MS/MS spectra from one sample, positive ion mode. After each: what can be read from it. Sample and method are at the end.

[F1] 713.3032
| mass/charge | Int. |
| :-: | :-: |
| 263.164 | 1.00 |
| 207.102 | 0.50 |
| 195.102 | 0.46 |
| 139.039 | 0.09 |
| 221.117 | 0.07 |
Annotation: Tentative composition C34H49O16+. Observed at 397 s.
Peak assignments: 139.039: C7H7O3+; 195.102: C11H15O3+; 207.102: C12H15O3+; 221.117: C13H17O3+; 263.164: C16H23O3+

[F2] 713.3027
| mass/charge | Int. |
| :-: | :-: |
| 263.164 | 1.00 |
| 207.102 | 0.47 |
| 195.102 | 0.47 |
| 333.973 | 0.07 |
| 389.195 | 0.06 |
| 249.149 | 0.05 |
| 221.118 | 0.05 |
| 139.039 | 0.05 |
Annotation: Tentative composition C34H49O16+. Observed at 397 s.
Peak assignments: 139.039: C7H7O3+; 195.102: C11H15O3+; 207.102: C12H15O3+; 221.118: C13H17O3+; 249.149: C15H21O3+; 263.164: C16H23O3+; 389.195: C22H29O6+

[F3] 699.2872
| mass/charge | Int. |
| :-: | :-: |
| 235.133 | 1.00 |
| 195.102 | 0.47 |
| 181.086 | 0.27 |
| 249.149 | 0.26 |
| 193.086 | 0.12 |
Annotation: Formula candidates: C33H47O16+ (97% of fragment height). If right, neutral C33H46O16, [M+H]+. If C33H47O16+: main product ions: 249.149 C15H21O3+, 235.133 C14H19O3+, 195.102 C11H15O3+, 193.086 C11H13O3+, 181.086 C10H13O3+. Observed at 390 s.

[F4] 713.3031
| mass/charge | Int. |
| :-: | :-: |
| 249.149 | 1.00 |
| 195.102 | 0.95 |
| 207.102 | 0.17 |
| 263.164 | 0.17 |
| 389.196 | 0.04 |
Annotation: Tentative composition C34H49O16+. Observed at 400 s.
Peak assignments: 195.102: C11H15O3+; 207.102: C12H15O3+; 249.149: C15H21O3+; 263.164: C16H23O3+; 389.196: C22H29O6+

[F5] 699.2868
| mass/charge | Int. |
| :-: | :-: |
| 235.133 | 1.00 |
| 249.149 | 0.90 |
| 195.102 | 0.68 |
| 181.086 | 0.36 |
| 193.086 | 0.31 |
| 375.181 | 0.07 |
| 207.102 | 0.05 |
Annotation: Formula candidates: C33H47O16+ (93% of fragment height). If right, neutral C33H46O16, [M+H]+. If C33H47O16+: assigned ions: 375.181 C21H27O6+, 249.149 C15H21O3+, 235.133 C14H19O3+, 207.102 C12H15O3+, 195.102 C11H15O3+, 193.086 C11H13O3+, 181.086 C10H13O3+. Observed at 390 s.

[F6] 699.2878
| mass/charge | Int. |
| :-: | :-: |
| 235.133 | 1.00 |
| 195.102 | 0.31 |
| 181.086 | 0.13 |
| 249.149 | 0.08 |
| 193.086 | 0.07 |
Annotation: Formula candidates: C33H47O16+ (86% of fragment height). If right, neutral C33H46O16, [M+H]+. If C33H47O16+: assigned ions: 249.149 C15H21O3+, 235.133 C14H19O3+, 195.102 C11H15O3+, 193.086 C11H13O3+, 181.086 C10H13O3+. Observed at 396 s.

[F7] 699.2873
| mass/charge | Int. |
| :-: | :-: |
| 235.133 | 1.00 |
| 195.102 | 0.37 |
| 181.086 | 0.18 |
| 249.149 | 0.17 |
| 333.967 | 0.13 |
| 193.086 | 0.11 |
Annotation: Formula candidates: C33H47O16+ (82% of fragment height). If right, neutral C33H46O16, [M+H]+. If C33H47O16+: fragments: 249.149 C15H21O3+, 235.133 C14H19O3+, 195.102 C11H15O3+, 193.086 C11H13O3+, 181.086 C10H13O3+. Observed at 397 s.

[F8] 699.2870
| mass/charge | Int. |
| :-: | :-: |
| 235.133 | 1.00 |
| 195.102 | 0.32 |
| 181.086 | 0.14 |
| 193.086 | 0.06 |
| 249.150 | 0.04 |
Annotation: Formula candidates: C33H47O16+ (100% of fragment height). If right, neutral C33H46O16, [M+H]+. If C33H47O16+: main product ions: 249.150 C15H21O3+, 235.133 C14H19O3+, 195.102 C11H15O3+, 193.086 C11H13O3+, 181.086 C10H13O3+. Observed at 397 s.

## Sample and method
Species: Melaleuca alternifolia
Mass spectrometer: Orbitrap Fusion
Material: leaf
Setting: botanical garden, adult live plants
Title: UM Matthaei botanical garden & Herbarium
Tags: Plant peptides
